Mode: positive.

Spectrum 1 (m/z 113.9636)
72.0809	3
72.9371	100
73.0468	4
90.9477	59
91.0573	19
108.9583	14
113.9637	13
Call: Probably not a sample metabolite as such: iron adduct ion, FeC2H4NO+. Confidence 0.97. Eluted at 1161 s.

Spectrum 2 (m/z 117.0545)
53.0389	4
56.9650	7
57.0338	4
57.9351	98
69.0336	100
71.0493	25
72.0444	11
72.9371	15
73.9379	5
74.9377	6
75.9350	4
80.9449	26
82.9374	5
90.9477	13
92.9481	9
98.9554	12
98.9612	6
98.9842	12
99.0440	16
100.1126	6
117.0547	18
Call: C5H9O3+; most likely C5H8O3 as [M+H]+. No structure assigned. Eluted at 1161 s.

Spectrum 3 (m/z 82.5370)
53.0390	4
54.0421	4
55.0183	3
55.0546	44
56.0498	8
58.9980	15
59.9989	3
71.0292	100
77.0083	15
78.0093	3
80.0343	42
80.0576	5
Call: No confident formula. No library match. Eluted at 1158 s.

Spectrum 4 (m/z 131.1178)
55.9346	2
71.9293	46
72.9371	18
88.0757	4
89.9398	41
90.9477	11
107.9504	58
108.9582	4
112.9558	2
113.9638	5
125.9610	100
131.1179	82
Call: Composition C6H15N2O+; not identified further. Some main peaks are unassigned, so the spectrum may be mixed. Eluted at 1163 s.

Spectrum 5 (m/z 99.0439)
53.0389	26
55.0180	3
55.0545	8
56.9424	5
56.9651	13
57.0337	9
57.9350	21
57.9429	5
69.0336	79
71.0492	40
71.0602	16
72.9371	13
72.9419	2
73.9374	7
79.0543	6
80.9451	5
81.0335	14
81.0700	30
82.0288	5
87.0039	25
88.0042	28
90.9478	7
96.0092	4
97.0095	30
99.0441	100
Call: Composition C5H7O2+; not identified further. Eluted at 1162 s.

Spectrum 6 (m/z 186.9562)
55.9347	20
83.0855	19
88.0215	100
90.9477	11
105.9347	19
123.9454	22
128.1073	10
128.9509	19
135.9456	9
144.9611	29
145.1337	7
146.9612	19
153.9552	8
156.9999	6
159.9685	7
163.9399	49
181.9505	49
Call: Reads as inorganic or metal-containing ion. Confidence 0.80. Eluted at 1161 s.

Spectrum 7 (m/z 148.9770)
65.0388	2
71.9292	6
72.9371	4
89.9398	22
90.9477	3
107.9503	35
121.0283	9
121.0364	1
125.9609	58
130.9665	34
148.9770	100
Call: Reads as inorganic or metal-containing ion. Confidence 0.80. Eluted at 1160 s.

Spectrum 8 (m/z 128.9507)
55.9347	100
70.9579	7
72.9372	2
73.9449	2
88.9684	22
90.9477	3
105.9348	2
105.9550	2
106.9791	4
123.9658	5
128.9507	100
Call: Reads as inorganic or metal-containing ion. Confidence 0.80. Eluted at 1158 s.

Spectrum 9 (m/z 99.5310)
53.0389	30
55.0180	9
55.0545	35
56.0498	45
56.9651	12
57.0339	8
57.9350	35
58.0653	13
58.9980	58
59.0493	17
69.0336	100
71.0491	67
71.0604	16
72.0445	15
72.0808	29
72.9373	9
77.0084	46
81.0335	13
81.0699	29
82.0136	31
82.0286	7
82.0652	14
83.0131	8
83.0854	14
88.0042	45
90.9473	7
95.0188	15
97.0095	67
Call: No confident formula. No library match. Eluted at 1159 s.

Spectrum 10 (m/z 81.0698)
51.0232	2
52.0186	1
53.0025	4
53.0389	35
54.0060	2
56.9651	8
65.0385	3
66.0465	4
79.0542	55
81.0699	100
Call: Composition C6H9+; not identified further. Eluted at 1160 s.

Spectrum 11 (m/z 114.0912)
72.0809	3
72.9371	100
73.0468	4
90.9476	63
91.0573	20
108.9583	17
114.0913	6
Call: Best ion formula, uncertain: C6H12NO+. Some main peaks are unassigned, so the spectrum may be mixed. Eluted at 1159 s.

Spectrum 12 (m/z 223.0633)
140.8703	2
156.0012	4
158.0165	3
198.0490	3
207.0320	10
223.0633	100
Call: Reads as siloxane background ion. A better scan would help confirm this. Confidence 0.93. Eluted at 1162 s.

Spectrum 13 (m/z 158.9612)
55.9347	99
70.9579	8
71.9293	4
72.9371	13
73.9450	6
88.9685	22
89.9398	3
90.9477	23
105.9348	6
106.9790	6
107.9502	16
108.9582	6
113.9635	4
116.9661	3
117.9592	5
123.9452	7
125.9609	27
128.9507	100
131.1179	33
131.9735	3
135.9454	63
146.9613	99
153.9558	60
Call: Reads as inorganic or metal-containing ion. Confidence 0.80. Eluted at 1159 s.

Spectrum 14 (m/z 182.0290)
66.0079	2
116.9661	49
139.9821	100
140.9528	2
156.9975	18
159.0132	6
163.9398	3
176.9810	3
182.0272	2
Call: Reads as inorganic or metal-containing ion. Confidence 0.80. Eluted at 1160 s.

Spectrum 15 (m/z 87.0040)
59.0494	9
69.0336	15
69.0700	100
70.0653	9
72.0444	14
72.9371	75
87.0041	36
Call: No confident formula. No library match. Eluted at 1161 s.

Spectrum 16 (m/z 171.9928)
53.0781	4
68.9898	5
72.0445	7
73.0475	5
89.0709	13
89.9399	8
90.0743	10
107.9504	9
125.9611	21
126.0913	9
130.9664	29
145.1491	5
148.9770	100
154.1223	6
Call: Reads as inorganic or metal-containing ion. Confidence 0.80. Eluted at 1160 s.

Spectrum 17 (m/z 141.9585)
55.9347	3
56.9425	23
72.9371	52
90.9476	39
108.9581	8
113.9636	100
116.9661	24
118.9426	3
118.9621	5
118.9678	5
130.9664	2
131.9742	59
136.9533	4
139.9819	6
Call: Reads as inorganic or metal-containing ion. Confidence 0.80. Eluted at 1163 s.

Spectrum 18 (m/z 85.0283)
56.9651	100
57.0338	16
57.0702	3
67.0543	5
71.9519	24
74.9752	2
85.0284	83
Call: C4H5O2+; most likely C4H4O2 as [M+H]+. No structure assigned. Eluted at 1159 s.

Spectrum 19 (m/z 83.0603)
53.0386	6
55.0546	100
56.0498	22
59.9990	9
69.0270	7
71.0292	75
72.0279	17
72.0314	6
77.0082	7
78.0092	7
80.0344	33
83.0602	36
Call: C4H7N2+; most likely C4H6N2 as [M+H]+. No structure assigned. Eluted at 1160 s.

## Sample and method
Sample origin: Homo sapiens
Extract: lyophilized
Method: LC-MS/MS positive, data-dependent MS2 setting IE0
Treatment: vegan diet
Material: stool
Title: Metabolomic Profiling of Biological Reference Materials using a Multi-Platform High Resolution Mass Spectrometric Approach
Tags: Metabolomics, Biofluid
